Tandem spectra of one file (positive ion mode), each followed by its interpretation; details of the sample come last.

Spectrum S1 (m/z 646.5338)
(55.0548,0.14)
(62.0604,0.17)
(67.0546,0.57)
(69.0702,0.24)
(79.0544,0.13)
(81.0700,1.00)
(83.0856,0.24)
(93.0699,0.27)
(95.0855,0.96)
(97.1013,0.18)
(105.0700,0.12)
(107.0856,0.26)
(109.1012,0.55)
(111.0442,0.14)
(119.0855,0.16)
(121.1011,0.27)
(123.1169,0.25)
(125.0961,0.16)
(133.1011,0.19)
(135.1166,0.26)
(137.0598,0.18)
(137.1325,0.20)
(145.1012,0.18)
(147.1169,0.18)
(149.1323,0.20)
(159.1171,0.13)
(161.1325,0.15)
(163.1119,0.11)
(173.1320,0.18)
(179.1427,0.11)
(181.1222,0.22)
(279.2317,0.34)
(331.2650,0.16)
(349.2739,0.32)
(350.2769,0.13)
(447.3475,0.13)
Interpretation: Small ions: 173.1320 C13H17+, 161.1325 C12H17+, 159.1171 C12H15+, 149.1323 C11H17+, 147.1169 C11H15+, 145.1012 C11H13+, 137.1325 C10H17+, 123.1169 C9H15+, 119.0855 C9H11+, 109.1012 C8H13+, 107.0856 C8H11+, 105.0700 C8H9+, 97.1013 C7H13+, 95.0855 C7H11+, 93.0699 C7H9+, 83.0856 C6H11+, 81.0700 C6H9+, 79.0544 C6H7+, 69.0702 C5H9+, 67.0546 C5H7+, 62.0604 C2H8NO+, 55.0548 C4H7+. Elutes at 378 s.

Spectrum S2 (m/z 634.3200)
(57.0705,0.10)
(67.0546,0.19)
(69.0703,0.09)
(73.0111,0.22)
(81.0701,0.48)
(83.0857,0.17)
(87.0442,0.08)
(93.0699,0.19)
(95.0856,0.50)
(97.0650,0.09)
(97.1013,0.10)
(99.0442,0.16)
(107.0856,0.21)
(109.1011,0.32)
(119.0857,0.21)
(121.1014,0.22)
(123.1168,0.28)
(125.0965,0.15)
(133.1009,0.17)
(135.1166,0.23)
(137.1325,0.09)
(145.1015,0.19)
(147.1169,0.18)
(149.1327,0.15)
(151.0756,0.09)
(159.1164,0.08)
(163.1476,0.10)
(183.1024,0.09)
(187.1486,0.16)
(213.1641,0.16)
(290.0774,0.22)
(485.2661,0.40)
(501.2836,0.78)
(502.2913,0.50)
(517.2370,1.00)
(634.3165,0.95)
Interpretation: Candidate ion formulas, none certain: C26H53NO14P+ (score 0.11, explains 96%). Small ions: 163.1476 C12H19+, 159.1164 C12H15+, 149.1327 C11H17+, 147.1169 C11H15+, 145.1015 C11H13+, 137.1325 C10H17+, 125.0965 C8H13O+, 123.1168 C9H15+, 119.0857 C9H11+, 109.1011 C8H13+, 107.0856 C8H11+, 97.1013 C7H13+, 95.0856 C7H11+, 93.0699 C7H9+, 87.0442 C4H7O2+, 83.0857 C6H11+, 81.0701 C6H9+, 69.0703 C5H9+, 67.0546 C5H7+, 57.0705 C4H9+. Elutes at 415 s.

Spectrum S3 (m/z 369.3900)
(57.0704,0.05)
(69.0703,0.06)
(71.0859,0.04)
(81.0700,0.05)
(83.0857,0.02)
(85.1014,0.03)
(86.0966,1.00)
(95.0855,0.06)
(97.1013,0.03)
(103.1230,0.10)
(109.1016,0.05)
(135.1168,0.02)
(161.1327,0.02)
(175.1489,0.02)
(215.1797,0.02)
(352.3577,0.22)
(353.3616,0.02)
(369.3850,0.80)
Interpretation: Small ions: 103.1230 C5H15N2+, 95.0855 C7H11+, 86.0966 C5H12N+, 69.0703 C5H9+, 57.0704 C4H9+. Often a marker: 86.0966 (leucine or isoleucine immonium); isomers are possible. Elutes at 374 s.

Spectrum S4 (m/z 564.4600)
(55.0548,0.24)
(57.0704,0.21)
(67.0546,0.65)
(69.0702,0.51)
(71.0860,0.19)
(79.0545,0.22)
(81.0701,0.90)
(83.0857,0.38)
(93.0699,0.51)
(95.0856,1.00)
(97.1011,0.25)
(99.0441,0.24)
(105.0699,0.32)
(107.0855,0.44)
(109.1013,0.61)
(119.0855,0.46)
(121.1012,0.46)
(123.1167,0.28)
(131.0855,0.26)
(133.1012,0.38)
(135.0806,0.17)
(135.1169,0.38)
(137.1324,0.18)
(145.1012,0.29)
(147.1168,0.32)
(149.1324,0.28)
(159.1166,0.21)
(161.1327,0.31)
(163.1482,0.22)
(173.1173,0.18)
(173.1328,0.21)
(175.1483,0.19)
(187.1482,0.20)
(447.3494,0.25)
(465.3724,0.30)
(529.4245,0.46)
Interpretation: Candidate ion formulas, none certain: C34H62NO5+ (score 0.58, explains 100%). If right, neutral C34H58O5, [M+NH4]+. Assuming C34H62NO5+: peaks explained: 529.4245 C34H57O4+, 465.3724 C32H49O2+, 187.1482 C14H19+, 175.1483 C13H19+, 173.1328 C13H17+, 173.1173 C9H17O3+, 163.1482 C12H19+, 161.1327 C12H17+, 159.1166 C12H15+, 149.1324 C11H17+, 147.1168 C11H15+, 145.1012 C11H13+, 137.1324 C10H17+, 135.0806 C9H11O+, 131.0855 C10H11+, 123.1167 C9H15+, 119.0855 C9H11+, 109.1013 C8H13+, 107.0855 C8H11+, 105.0699 C8H9+, 99.0441 C5H7O2+, 97.1011 C7H13+, 95.0856 C7H11+, 93.0699 C7H9+, 83.0857 C6H11+, 81.0701 C6H9+, 79.0545 C6H7+, 71.0860 C5H11+, 69.0702 C5H9+, 67.0546 C5H7+, 57.0704 C4H9+, 55.0548 C4H7+. Mass differences fit H2O + NH3 to 529.4245. Elutes at 366 s.

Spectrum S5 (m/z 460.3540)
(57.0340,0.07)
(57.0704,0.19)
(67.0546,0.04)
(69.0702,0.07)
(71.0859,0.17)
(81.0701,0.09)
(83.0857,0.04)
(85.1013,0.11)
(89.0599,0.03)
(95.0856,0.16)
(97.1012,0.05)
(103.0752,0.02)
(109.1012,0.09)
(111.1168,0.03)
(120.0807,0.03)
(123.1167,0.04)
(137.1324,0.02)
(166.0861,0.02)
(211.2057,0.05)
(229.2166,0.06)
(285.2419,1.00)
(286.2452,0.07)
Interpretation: Candidate ion formulas, none certain: C25H51NO4P+ (score 0.40, explains 96%); C27H46N3O3+ (score 0.30, explains 96%). Small ions: 109.1012 C8H13+, 95.0856 C7H11+, 85.1013 C6H13+, 81.0701 C6H9+, 71.0859 C5H11+, 69.0702 C5H9+, 57.0704 C4H9+, 57.0340 C3H5O+. Elutes at 368 s.

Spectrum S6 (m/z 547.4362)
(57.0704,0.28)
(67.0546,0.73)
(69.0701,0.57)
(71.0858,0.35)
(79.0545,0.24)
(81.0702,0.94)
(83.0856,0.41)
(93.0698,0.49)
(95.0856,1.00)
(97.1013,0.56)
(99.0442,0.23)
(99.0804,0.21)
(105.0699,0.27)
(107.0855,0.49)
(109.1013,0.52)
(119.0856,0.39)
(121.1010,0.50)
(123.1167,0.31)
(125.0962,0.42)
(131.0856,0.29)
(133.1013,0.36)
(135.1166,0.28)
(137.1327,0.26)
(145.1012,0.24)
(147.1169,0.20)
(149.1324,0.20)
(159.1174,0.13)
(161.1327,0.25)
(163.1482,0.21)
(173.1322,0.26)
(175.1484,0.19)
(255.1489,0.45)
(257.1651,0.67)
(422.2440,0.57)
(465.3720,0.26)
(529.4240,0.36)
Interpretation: Mass differences fit H2O to 529.4240. Small ions: 173.1322 C13H17+, 163.1482 C12H19+, 161.1327 C12H17+, 159.1174 C12H15+, 149.1324 C11H17+, 147.1169 C11H15+, 145.1012 C11H13+, 137.1327 C10H17+, 131.0856 C10H11+, 123.1167 C9H15+, 119.0856 C9H11+, 109.1013 C8H13+, 107.0855 C8H11+, 105.0699 C8H9+, 97.1013 C7H13+, 95.0856 C7H11+, 93.0698 C7H9+, 83.0856 C6H11+, 81.0702 C6H9+, 79.0545 C6H7+, 71.0858 C5H11+, 69.0701 C5H9+, 67.0546 C5H7+, 57.0704 C4H9+. Elutes at 373 s.

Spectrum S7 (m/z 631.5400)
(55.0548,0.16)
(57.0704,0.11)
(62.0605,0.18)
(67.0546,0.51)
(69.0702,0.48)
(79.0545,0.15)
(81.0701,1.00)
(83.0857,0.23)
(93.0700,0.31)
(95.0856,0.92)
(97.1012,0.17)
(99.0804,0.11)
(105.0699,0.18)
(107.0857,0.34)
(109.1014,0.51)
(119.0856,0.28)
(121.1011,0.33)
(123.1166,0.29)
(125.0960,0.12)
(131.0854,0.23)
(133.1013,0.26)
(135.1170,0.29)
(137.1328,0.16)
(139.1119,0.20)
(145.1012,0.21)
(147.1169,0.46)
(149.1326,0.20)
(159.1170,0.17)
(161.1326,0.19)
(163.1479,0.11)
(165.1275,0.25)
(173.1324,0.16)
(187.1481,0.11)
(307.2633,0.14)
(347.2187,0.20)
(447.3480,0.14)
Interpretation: Candidate ion formulas, none certain: C39H71N2O4+ (score 0.24, explains 96%). Small ions: 173.1324 C13H17+, 163.1479 C12H19+, 161.1326 C12H17+, 159.1170 C12H15+, 149.1326 C11H17+, 147.1169 C11H15+, 145.1012 C11H13+, 137.1328 C10H17+, 131.0854 C10H11+, 123.1166 C9H15+, 119.0856 C9H11+, 109.1014 C8H13+, 107.0857 C8H11+, 105.0699 C8H9+, 97.1012 C7H13+, 95.0856 C7H11+, 93.0700 C7H9+, 83.0857 C6H11+, 81.0701 C6H9+, 79.0545 C6H7+, 69.0702 C5H9+, 67.0546 C5H7+, 62.0605 C2H8NO+, 57.0704 C4H9+, 55.0548 C4H7+. Elutes at 405 s.

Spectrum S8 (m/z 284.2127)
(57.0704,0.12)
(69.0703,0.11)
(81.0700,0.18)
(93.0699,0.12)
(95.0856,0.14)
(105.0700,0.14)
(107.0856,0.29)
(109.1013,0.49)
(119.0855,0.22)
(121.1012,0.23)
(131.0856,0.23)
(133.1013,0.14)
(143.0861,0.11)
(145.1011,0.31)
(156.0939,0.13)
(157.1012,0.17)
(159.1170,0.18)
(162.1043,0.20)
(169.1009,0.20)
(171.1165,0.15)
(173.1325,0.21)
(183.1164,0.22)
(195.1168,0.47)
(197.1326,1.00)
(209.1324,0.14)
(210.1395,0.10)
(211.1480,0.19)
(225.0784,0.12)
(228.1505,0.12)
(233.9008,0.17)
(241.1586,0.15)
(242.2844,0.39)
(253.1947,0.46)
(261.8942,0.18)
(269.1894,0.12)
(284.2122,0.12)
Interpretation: Mass differences fit C4H8 to 228.1505. Small ions: 173.1325 C13H17+, 171.1165 C13H15+, 169.1009 C13H13+, 159.1170 C12H15+, 157.1012 C12H13+, 145.1011 C11H13+, 143.0861 C11H11+, 131.0856 C10H11+, 119.0855 C9H11+, 109.1013 C8H13+, 107.0856 C8H11+, 105.0700 C8H9+, 95.0856 C7H11+, 93.0699 C7H9+, 81.0700 C6H9+, 69.0703 C5H9+, 57.0704 C4H9+. Elutes at 387 s.

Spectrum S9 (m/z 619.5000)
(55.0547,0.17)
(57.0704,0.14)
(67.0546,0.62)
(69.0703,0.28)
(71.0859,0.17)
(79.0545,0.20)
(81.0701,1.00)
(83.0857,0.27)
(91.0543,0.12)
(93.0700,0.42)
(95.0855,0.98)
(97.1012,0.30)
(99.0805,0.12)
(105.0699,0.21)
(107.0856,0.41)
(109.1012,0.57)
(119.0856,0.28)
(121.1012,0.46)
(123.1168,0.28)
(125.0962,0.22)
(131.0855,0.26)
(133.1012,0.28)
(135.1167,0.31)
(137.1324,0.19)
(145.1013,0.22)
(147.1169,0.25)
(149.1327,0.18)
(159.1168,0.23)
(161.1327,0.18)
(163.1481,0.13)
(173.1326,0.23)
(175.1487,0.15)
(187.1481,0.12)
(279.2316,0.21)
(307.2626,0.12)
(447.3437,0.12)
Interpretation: Small ions: 173.1326 C13H17+, 163.1481 C12H19+, 161.1327 C12H17+, 159.1168 C12H15+, 149.1327 C11H17+, 147.1169 C11H15+, 145.1013 C11H13+, 137.1324 C10H17+, 131.0855 C10H11+, 123.1168 C9H15+, 119.0856 C9H11+, 109.1012 C8H13+, 107.0856 C8H11+, 105.0699 C8H9+, 97.1012 C7H13+, 95.0855 C7H11+, 93.0700 C7H9+, 91.0543 C7H7+, 83.0857 C6H11+, 81.0701 C6H9+, 79.0545 C6H7+, 71.0859 C5H11+, 69.0703 C5H9+, 67.0546 C5H7+, 57.0704 C4H9+, 55.0547 C4H7+. Elutes at 368 s.

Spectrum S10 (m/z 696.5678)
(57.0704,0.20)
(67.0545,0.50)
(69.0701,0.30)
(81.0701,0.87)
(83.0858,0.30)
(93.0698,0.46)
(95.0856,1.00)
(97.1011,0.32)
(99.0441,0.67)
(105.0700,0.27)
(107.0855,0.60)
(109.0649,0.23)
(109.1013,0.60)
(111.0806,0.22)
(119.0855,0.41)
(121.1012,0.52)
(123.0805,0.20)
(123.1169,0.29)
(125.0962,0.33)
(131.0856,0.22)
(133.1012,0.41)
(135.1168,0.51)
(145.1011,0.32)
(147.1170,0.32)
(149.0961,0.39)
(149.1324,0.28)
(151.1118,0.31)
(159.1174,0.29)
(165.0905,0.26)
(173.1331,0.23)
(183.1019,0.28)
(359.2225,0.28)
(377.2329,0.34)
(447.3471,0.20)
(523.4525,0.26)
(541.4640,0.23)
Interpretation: Candidate ion formulas, none certain: C41H79NO5P+ (score 0.29, explains 100%). Small ions: 173.1331 C13H17+, 159.1174 C12H15+, 149.1324 C11H17+, 147.1170 C11H15+, 145.1011 C11H13+, 131.0856 C10H11+, 123.1169 C9H15+, 119.0855 C9H11+, 109.1013 C8H13+, 107.0855 C8H11+, 105.0700 C8H9+, 97.1011 C7H13+, 95.0856 C7H11+, 93.0698 C7H9+, 83.0858 C6H11+, 81.0701 C6H9+, 69.0701 C5H9+, 67.0545 C5H7+, 57.0704 C4H9+. Elutes at 402 s.

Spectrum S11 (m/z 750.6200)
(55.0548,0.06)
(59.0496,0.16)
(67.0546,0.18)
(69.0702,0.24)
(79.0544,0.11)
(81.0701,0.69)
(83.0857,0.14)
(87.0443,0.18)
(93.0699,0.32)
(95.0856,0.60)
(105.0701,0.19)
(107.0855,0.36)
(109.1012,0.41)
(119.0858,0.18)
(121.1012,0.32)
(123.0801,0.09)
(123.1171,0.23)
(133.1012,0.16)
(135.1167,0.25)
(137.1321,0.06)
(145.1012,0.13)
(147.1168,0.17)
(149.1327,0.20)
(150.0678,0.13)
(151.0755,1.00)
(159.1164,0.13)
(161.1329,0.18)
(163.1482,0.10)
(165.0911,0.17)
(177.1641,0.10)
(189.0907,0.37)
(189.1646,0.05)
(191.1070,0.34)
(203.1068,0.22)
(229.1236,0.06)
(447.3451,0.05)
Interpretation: Candidate ion formulas, none certain: C52H80NO2+ (score 0.14, explains 100%); C45H84NO7+ (score 0.13, explains 100%). Small ions: 163.1482 C12H19+, 161.1329 C12H17+, 159.1164 C12H15+, 149.1327 C11H17+, 147.1168 C11H15+, 145.1012 C11H13+, 137.1321 C10H17+, 123.1171 C9H15+, 119.0858 C9H11+, 109.1012 C8H13+, 107.0855 C8H11+, 105.0701 C8H9+, 95.0856 C7H11+, 93.0699 C7H9+, 87.0443 C4H7O2+, 83.0857 C6H11+, 81.0701 C6H9+, 79.0544 C6H7+, 69.0702 C5H9+, 67.0546 C5H7+, 59.0496 C3H7O+, 55.0548 C4H7+. Elutes at 418 s.

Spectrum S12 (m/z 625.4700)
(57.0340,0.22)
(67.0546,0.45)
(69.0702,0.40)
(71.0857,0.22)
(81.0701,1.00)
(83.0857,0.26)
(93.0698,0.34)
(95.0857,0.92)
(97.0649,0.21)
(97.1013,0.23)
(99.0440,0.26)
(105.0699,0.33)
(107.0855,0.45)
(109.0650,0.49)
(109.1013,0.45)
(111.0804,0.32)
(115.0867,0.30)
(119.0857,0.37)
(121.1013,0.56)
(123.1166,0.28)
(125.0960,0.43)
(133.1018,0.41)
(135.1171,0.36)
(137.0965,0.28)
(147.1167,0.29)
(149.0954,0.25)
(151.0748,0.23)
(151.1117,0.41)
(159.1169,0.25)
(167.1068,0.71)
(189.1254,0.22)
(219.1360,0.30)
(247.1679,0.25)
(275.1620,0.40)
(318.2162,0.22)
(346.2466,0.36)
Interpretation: Small ions: 159.1169 C12H15+, 147.1167 C11H15+, 137.0965 C9H13O+, 123.1166 C9H15+, 119.0857 C9H11+, 115.0867 C5H11N2O+, 109.1013 C8H13+, 107.0855 C8H11+, 105.0699 C8H9+, 97.1013 C7H13+, 95.0857 C7H11+, 93.0698 C7H9+, 83.0857 C6H11+, 81.0701 C6H9+, 71.0857 C5H11+, 69.0702 C5H9+, 67.0546 C5H7+, 57.0340 C3H5O+. Elutes at 383 s.

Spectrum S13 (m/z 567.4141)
(55.0548,0.10) "C4H7+"
(57.0705,0.09) "C4H9+"
(67.0547,0.10) "C5H7+"
(69.0702,0.23) "C5H9+"
(81.0701,0.33) "C6H9+"
(83.0494,0.10) "C5H7O+"
(83.0856,0.11) "C6H11+"
(93.0701,0.23) "C7H9+"
(95.0492,0.11) "C6H7O+"
(95.0855,0.27) "C7H11+"
(97.0650,0.16) "C6H9O+"
(105.0701,0.27) "C8H9+"
(107.0855,0.30) "C8H11+"
(109.1013,0.32) "C8H13+"
(113.0598,0.17) "C6H9O2+"
(119.0856,0.59) "C9H11+"
(121.1012,0.34)
(123.1169,0.16) "C9H15+"
(131.0856,0.13) "C10H11+"
(133.1012,0.51)
(135.1169,0.72)
(145.1012,0.38) "C11H13+"
(147.1170,0.19) "C11H15+"
(157.1014,0.13) "C12H13+"
(159.1171,0.21) "C12H15+"
(161.1327,0.10) "C12H17+"
(171.1172,0.15) "C13H15+"
(173.1326,0.26) "C13H17+"
(175.1482,1.00) "C13H19+"
(183.1171,0.11) "C14H15+"
(185.1329,0.13) "C14H17+"
(187.1485,0.16) "C14H19+"
(197.1332,0.10) "C15H17+"
(227.1801,0.08) "C17H23+"
(281.2242,0.11)
(447.3483,0.10)
Interpretation: Ion C40H55O2+, likely [M+H]+ of C40H54O2; structure open. Elutes at 388 s.

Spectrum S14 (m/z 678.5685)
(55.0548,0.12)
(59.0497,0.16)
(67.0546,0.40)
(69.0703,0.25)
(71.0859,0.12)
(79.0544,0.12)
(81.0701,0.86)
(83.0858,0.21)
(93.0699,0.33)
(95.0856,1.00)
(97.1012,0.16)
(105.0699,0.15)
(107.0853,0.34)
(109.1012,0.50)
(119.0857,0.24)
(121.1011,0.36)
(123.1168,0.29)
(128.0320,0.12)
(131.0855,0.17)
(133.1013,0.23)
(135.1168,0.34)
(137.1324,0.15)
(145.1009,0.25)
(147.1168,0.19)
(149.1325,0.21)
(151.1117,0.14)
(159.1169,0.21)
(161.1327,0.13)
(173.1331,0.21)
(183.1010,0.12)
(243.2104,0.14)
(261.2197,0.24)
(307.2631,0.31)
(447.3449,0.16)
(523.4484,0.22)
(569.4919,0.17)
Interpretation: Candidate ion formulas, none certain: C41H76NO6+ (score 0.45, explains 96%). Small ions: 173.1331 C13H17+, 161.1327 C12H17+, 159.1169 C12H15+, 149.1325 C11H17+, 147.1168 C11H15+, 145.1009 C11H13+, 137.1324 C10H17+, 131.0855 C10H11+, 123.1168 C9H15+, 119.0857 C9H11+, 109.1012 C8H13+, 107.0853 C8H11+, 105.0699 C8H9+, 97.1012 C7H13+, 95.0856 C7H11+, 93.0699 C7H9+, 83.0858 C6H11+, 81.0701 C6H9+, 79.0544 C6H7+, 71.0859 C5H11+, 69.0703 C5H9+, 67.0546 C5H7+, 59.0497 C3H7O+, 55.0548 C4H7+. Elutes at 411 s.

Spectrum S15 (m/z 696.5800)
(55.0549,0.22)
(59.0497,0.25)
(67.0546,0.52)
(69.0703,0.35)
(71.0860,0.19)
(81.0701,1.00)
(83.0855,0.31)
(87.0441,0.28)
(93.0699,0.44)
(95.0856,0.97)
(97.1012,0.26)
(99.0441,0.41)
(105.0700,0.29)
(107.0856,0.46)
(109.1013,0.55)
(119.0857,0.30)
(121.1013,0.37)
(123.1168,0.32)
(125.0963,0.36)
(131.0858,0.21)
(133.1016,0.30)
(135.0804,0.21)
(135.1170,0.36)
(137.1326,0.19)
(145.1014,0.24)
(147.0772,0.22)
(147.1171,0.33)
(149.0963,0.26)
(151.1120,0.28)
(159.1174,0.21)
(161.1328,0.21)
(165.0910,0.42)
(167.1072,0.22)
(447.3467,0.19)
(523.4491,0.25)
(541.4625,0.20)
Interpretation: Candidate ion formulas, none certain: C41H78NO7+ (score 0.14, explains 100%). Small ions: 161.1328 C12H17+, 159.1174 C12H15+, 147.1171 C11H15+, 145.1014 C11H13+, 137.1326 C10H17+, 131.0858 C10H11+, 123.1168 C9H15+, 119.0857 C9H11+, 109.1013 C8H13+, 107.0856 C8H11+, 105.0700 C8H9+, 97.1012 C7H13+, 95.0856 C7H11+, 93.0699 C7H9+, 87.0441 C4H7O2+, 83.0855 C6H11+, 81.0701 C6H9+, 71.0860 C5H11+, 69.0703 C5H9+, 67.0546 C5H7+, 59.0497 C3H7O+, 55.0549 C4H7+. Elutes at 411 s.

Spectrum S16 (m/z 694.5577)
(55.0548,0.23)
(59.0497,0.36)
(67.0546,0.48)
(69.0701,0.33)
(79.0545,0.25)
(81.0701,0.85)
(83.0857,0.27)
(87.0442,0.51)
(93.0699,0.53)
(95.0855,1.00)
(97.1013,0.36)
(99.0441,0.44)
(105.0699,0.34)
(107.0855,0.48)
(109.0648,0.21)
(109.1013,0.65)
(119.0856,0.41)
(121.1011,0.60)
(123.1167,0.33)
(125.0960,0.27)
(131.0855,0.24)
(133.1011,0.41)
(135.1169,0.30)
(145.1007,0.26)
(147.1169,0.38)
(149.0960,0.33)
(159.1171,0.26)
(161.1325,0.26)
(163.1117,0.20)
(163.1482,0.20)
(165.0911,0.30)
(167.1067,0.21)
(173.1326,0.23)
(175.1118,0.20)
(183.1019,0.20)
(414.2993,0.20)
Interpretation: Candidate ion formulas, none certain: C41H76NO7+ (score 0.28, explains 100%). Small ions: 173.1326 C13H17+, 163.1482 C12H19+, 161.1325 C12H17+, 159.1171 C12H15+, 147.1169 C11H15+, 145.1007 C11H13+, 131.0855 C10H11+, 123.1167 C9H15+, 119.0856 C9H11+, 109.1013 C8H13+, 107.0855 C8H11+, 105.0699 C8H9+, 97.1013 C7H13+, 95.0855 C7H11+, 93.0699 C7H9+, 87.0442 C4H7O2+, 83.0857 C6H11+, 81.0701 C6H9+, 79.0545 C6H7+, 69.0701 C5H9+, 67.0546 C5H7+, 59.0497 C3H7O+, 55.0548 C4H7+. Elutes at 381 s.

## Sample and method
Organism or sample type: Homo sapiens
Acquired on: Q Exactive
Preparation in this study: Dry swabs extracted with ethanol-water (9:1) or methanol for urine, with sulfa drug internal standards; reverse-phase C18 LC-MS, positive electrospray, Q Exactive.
This injection: clinical group: healthy; extract: ethanol-water (9:1); method: C18 positive ESI, Q Exactive; material: feces
Study: Amerindians UrbanizationGradient
